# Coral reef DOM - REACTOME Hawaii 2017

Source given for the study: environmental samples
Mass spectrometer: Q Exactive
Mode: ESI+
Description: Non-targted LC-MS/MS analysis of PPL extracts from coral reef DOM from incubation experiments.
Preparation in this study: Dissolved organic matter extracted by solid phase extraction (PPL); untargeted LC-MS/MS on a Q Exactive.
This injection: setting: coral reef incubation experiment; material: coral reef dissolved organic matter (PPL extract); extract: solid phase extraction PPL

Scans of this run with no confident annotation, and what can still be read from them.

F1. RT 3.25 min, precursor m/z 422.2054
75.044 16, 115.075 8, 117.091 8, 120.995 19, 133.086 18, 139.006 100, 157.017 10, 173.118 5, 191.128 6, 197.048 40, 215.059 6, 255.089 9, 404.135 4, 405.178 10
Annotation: By mass alone: 115.075 C6H11O2+, 75.044 C3H7O2+. No formula scored well. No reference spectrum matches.

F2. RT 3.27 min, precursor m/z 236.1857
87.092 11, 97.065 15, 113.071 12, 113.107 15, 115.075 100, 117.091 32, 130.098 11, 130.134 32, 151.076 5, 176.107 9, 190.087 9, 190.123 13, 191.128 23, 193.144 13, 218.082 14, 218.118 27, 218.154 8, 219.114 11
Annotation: By mass alone: 130.134 C6H16N3+, 117.091 C6H13O2+, 113.107 C6H13N2+, 87.092 C4H11N2+. No formula scored well. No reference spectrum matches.

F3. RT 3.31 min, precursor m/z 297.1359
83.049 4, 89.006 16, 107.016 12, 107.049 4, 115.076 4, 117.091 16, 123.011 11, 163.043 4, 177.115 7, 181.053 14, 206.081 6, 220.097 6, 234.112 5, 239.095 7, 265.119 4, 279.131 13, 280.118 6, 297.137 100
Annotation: By mass alone: 117.091 C6H13O2+, 115.076 C6H11O2+, 107.049 C7H7O+, 83.049 C5H7O+. No formula scored well. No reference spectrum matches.

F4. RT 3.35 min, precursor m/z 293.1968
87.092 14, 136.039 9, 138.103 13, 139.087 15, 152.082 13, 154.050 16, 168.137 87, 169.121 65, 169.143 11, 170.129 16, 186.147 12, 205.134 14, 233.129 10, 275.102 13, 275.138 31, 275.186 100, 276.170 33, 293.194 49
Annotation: By mass alone: 138.103 C7H12N3+, 87.092 C4H11N2+. No formula scored well. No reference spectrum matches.

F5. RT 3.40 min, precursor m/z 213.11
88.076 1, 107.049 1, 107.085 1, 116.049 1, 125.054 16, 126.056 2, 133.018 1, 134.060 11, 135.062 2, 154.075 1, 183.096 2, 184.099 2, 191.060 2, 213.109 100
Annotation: No formula scored well. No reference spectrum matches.

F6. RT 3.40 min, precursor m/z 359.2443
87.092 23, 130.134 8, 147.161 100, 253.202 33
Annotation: By mass alone: 147.161 C6H19N4+, 130.134 C6H16N3+, 87.092 C4H11N2+. No formula scored well. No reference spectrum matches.

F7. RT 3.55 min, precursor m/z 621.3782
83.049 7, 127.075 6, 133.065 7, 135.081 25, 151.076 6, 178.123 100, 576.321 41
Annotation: By mass alone: 135.081 C9H11O+, 127.075 C7H11O2+, 83.049 C5H7O+. No formula scored well. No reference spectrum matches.

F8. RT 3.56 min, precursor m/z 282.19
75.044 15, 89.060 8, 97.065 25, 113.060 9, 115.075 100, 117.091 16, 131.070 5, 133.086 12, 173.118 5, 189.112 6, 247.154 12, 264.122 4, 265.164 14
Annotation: By mass alone: 117.091 C6H13O2+, 97.065 C6H9O+, 89.060 C4H9O2+, 75.044 C3H7O2+. No formula scored well. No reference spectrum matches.

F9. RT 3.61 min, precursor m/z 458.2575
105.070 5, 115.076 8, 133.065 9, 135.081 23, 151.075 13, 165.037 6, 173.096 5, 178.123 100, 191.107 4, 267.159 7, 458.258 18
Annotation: By mass alone: 135.081 C9H11O+, 115.076 C6H11O2+. No formula scored well. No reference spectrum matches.

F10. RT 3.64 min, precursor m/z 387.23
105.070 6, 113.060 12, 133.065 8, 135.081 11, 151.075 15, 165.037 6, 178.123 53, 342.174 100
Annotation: By mass alone: 135.081 C9H11O+, 113.060 C6H9O2+, 105.070 C8H9+. No formula scored well. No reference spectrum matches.

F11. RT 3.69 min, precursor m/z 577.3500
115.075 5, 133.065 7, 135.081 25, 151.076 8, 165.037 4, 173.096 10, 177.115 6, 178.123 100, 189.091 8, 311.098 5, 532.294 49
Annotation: By mass alone: 135.081 C9H11O+. No formula scored well. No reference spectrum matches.

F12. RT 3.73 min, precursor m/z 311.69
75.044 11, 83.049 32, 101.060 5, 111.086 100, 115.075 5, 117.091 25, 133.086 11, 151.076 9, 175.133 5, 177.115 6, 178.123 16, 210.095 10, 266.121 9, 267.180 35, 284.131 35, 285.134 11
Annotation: By mass alone: 83.049 C5H7O+, 75.044 C3H7O2+. No formula scored well. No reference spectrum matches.

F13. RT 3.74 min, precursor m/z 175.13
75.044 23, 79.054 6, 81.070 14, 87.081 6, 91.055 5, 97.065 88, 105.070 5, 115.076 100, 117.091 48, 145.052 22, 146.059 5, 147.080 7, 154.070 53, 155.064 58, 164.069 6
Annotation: By mass alone: 115.076 C6H11O2+. No formula scored well. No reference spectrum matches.

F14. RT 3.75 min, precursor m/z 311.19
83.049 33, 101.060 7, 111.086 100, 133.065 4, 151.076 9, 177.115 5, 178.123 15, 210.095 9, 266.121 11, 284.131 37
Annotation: By mass alone: 101.060 C5H9O2+, 83.049 C5H7O+. No formula scored well. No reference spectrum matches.

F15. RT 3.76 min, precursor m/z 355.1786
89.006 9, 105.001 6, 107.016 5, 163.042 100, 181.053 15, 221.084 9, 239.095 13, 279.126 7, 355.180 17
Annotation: No formula scored well. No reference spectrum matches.

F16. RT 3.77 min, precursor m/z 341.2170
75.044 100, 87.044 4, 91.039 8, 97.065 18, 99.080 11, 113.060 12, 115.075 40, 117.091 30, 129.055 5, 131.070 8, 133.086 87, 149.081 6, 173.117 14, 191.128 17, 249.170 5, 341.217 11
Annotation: By mass alone: 133.086 C6H13O3+, 131.070 C6H11O3+, 129.055 C6H9O3+, 117.091 C6H13O2+, 115.075 C6H11O2+, 113.060 C6H9O2+, 99.080 C6H11O+, 97.065 C6H9O+, 91.039 C3H7O3+, 75.044 C3H7O2+. No formula scored well. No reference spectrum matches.

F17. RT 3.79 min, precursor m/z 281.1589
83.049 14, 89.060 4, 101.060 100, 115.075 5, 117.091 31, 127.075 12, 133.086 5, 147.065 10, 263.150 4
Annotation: By mass alone: 127.075 C7H11O2+, 117.091 C6H13O2+, 101.060 C5H9O2+, 83.049 C5H7O+. No formula scored well. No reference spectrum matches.

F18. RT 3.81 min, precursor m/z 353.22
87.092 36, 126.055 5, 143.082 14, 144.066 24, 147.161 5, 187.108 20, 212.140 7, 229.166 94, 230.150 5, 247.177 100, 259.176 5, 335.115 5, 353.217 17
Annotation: By mass alone: 144.066 C6H10NO3+, 143.082 C6H11N2O2+, 126.055 C6H8NO2+, 87.092 C4H11N2+. No formula scored well. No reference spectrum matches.

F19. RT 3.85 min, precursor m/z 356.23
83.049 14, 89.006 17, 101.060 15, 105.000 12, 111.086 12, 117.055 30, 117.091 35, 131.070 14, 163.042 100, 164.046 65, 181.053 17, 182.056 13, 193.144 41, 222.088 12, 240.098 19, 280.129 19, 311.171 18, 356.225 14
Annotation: By mass alone: 117.091 C6H13O2+, 117.055 C5H9O3+, 101.060 C5H9O2+, 83.049 C5H7O+. No formula scored well. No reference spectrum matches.

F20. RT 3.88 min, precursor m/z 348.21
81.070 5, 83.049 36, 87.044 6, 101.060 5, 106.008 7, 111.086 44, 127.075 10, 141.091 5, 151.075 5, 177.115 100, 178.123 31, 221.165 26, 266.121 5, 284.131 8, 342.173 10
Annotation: By mass alone: 127.075 C7H11O2+, 87.044 C4H7O2+, 83.049 C5H7O+, 81.070 C6H9+. No formula scored well. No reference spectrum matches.

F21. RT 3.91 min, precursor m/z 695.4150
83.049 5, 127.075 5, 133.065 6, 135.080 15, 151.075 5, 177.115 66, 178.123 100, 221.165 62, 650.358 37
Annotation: By mass alone: 127.075 C7H11O2+. No formula scored well. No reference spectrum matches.

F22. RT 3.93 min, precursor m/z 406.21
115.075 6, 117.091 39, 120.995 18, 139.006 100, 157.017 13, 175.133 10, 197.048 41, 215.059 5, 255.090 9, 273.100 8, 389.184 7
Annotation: By mass alone: 117.091 C6H13O2+, 115.075 C6H11O2+. No formula scored well. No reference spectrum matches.

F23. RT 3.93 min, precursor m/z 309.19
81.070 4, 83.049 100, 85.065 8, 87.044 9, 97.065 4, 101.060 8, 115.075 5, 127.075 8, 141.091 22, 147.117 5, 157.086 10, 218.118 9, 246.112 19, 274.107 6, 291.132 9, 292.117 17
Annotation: By mass alone: 141.091 C8H13O2+, 115.075 C6H11O2+, 101.060 C5H9O2+, 87.044 C4H7O2+, 85.065 C5H9O+, 83.049 C5H7O+. No formula scored well. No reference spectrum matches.

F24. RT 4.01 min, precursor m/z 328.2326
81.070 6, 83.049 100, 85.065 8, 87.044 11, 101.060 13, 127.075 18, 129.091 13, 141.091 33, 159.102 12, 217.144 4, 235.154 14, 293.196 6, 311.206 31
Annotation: By mass alone: 127.075 C7H11O2+, 101.060 C5H9O2+, 87.044 C4H7O2+, 85.065 C5H9O+, 83.049 C5H7O+, 81.070 C6H9+. No formula scored well. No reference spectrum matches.

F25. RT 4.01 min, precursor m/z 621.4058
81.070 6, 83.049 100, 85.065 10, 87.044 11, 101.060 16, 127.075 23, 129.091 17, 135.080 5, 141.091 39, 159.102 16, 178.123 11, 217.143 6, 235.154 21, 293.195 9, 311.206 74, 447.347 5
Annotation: The ion at 311.206 would be the monomer if this is a proton-bound dimer. By mass alone: 159.102 C8H15O3+, 141.091 C8H13O2+, 129.091 C7H13O2+, 127.075 C7H11O2+, 101.060 C5H9O2+, 87.044 C4H7O2+, 85.065 C5H9O+, 83.049 C5H7O+, 81.070 C6H9+. No formula scored well. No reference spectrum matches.
